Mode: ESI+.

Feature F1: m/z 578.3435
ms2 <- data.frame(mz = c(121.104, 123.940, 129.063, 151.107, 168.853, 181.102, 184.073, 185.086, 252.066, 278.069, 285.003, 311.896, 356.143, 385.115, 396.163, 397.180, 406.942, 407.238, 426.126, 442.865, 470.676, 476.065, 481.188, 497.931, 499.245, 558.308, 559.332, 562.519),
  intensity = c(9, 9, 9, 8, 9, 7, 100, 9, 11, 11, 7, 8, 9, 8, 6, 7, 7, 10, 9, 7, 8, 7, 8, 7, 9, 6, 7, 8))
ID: Best ion formula, uncertain: C28H53NO9P+. Confidence 0.78. RT = 5.4 min.
Fragment ions: 181.102 C14H13+; 252.066 C15H10NO3+; 278.069 C14H15O4P+•

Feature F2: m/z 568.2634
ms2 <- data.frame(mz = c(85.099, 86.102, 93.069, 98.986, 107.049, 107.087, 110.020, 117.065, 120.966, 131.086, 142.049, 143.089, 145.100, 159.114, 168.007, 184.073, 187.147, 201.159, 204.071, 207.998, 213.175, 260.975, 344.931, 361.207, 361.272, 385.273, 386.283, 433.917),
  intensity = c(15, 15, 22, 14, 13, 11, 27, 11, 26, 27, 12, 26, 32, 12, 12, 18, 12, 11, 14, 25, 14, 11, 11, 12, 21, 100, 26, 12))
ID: Best ion formula, uncertain: C26H44NNaO9P+. Another ion of the same compound would help confirm this. Confidence 0.74. RT = 6.4 min.
Fragment ions: 107.049 C7H7O+; 107.087 C8H11+; 131.086 C10H11+; 142.049 C6H8NO3+; 207.998 C3H8NNaO6P+; 386.283 C21H41NO3P+ loss of C5H3NaO6

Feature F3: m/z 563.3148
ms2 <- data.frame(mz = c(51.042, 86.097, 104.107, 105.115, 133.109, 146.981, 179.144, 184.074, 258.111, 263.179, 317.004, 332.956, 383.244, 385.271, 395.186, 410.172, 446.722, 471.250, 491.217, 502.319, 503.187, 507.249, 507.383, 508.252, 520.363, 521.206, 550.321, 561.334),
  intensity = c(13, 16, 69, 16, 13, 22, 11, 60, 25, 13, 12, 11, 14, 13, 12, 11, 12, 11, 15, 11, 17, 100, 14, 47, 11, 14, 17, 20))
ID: Low-mass fragments fit 104.107 C5H14NO+, 86.097 C5H12N+. RT = 6.6 min

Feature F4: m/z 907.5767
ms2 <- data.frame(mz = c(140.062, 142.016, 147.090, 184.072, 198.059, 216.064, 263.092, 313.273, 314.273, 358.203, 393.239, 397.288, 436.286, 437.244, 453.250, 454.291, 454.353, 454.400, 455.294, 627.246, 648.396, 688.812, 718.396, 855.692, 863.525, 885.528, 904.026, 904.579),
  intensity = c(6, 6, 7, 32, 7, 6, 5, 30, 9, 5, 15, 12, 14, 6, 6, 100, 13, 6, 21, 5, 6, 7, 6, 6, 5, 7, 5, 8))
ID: Best ion formula, uncertain: C42H89N2O14P2+. Confidence 0.78. RT = 6.7 min.
Fragment ions: 313.273 C19H37O3+; 358.203 C21H28NO4+; 454.353 C26H48NO5+

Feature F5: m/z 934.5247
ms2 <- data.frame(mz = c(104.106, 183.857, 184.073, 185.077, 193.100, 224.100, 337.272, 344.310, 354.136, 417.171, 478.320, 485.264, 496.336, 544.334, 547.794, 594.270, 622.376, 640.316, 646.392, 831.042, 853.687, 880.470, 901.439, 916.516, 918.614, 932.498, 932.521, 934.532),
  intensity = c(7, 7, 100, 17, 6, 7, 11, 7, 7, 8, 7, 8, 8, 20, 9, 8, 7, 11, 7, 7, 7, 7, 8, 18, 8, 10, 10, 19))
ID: Neutral losses: H2O to 916.516. Low-mass fragments fit 104.106 C5H14NO+. RT = 7.0 min

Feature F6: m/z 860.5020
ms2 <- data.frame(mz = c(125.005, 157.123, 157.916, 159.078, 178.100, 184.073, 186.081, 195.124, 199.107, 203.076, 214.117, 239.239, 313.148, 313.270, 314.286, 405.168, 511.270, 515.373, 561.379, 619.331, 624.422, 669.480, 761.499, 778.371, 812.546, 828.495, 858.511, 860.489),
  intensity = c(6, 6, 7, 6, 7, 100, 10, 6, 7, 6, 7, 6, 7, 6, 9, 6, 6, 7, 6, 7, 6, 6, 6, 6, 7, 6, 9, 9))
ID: Low-mass fragments fit 157.123 C9H17O2+. RT = 7.3 min

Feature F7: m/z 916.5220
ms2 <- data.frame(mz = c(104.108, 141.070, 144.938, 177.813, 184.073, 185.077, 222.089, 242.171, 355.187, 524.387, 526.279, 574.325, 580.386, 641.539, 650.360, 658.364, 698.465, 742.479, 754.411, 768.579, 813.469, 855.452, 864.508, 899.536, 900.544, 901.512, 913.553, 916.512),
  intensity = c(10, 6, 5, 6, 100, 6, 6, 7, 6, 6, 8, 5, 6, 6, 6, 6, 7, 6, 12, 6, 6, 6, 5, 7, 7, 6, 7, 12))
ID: Low-mass fragments fit 141.070 C11H9+, 104.108 C5H14NO+. RT = 7.4 min

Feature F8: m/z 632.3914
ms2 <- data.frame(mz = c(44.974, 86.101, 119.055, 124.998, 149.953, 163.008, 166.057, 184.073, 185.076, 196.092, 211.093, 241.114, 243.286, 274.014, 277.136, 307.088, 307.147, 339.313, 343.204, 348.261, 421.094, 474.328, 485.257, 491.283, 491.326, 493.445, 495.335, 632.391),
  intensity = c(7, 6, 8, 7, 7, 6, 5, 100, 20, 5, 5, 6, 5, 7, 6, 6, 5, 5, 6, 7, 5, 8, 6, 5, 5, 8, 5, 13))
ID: Best ion formula, uncertain: C32H59NO9P+. Confidence 0.87. RT = 7.5 min.
Fragment ions: 491.326 C29H48O4P+ loss of C3H11NO5; 632.391 C32H59NO9P+ (precursor)

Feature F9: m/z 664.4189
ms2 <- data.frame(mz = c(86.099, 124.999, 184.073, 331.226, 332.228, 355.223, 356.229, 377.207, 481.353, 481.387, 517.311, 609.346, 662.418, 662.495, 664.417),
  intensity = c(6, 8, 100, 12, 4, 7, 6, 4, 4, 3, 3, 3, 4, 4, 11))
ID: Candidate ion formulas, none certain: C33H63NO10P+ (83% of fragment height). RT = 8.2 min

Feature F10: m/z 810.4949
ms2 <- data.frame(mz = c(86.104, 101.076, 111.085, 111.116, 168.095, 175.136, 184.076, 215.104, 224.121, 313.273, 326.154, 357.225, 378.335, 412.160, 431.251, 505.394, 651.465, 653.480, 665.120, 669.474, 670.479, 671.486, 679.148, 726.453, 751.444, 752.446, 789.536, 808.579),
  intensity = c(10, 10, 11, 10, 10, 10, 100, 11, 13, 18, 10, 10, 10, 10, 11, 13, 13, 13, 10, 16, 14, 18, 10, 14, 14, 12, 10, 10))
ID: Neutral losses: C2H8NO4P to 669.474. Low-mass fragments fit 111.116 C8H15+. RT = 8.5 min

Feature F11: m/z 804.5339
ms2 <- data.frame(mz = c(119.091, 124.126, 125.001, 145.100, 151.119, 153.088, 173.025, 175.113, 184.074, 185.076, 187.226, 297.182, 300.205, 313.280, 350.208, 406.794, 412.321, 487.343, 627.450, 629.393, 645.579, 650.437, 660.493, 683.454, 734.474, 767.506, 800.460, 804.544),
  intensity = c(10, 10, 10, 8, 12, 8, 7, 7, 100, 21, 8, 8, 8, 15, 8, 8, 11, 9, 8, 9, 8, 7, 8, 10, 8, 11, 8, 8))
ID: Low-mass fragments fit 145.100 C11H13+. RT = 8.6 min

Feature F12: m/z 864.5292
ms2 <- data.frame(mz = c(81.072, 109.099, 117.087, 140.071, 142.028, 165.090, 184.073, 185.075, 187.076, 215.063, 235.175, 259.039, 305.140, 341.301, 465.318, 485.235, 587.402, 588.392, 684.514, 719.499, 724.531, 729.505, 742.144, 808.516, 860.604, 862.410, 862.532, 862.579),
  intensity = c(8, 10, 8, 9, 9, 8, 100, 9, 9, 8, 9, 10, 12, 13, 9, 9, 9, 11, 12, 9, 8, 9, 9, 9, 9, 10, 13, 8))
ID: Low-mass fragments fit 140.071 C7H10NO2+. RT = 8.8 min

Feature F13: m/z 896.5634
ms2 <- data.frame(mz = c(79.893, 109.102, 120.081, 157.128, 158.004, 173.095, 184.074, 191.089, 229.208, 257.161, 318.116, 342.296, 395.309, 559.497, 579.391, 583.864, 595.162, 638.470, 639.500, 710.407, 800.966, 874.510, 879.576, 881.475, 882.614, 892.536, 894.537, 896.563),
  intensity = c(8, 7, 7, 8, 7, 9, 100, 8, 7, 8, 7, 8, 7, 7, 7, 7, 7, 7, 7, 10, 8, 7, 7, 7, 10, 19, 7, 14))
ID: Likely formula C48H82NO12P ([M+H]+, ion C48H83NO12P+). Confidence 0.74. RT = 8.9 min.
Fragment ions: 109.102 C8H13+; 120.081 C8H10N+; 173.095 C12H13O+; 579.391 C33H55O8+; 638.470 C40H65NO3P+; 896.563 C48H83NO12P+ (precursor)

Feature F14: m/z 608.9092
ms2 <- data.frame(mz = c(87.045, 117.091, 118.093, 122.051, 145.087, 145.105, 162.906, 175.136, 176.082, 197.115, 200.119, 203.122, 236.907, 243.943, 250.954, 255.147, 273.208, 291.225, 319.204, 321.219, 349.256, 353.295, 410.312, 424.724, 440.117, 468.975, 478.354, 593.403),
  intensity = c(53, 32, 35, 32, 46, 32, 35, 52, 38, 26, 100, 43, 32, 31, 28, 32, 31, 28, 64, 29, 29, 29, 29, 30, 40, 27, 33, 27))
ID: Low-mass fragments fit 145.087 C7H13O3+, 87.045 C4H7O2+. RT = 9.3 min

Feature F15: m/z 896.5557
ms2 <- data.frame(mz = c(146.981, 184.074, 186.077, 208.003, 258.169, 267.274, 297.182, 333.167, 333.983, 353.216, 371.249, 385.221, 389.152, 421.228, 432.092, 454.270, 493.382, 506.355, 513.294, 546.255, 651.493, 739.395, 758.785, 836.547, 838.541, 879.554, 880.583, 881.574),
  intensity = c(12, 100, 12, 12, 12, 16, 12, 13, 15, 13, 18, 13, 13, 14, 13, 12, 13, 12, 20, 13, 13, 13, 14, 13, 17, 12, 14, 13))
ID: Best ion formula, uncertain: C46H84NNaO12P+. Another ion of the same compound would help confirm this. Confidence 0.60. RT = 9.4 min.
Fragment ions: 146.981 C2H5NaO4P+; 353.216 C16H33O8+; 493.382 C30H54O3P+; 513.294 C25H47NaO7P+; 879.554 C46H83NNaO11P+•

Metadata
Sample origin: Mus musculus
MS platform: maXis
Preparation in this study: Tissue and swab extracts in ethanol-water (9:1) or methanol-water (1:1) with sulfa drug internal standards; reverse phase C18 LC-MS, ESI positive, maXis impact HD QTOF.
Sample: extract: ethanol-water (9:1); genotype: specific pathogen free; health: healthy; sex: female; method: extraction ethanol-water (9:1); C18 positive ESI
Project: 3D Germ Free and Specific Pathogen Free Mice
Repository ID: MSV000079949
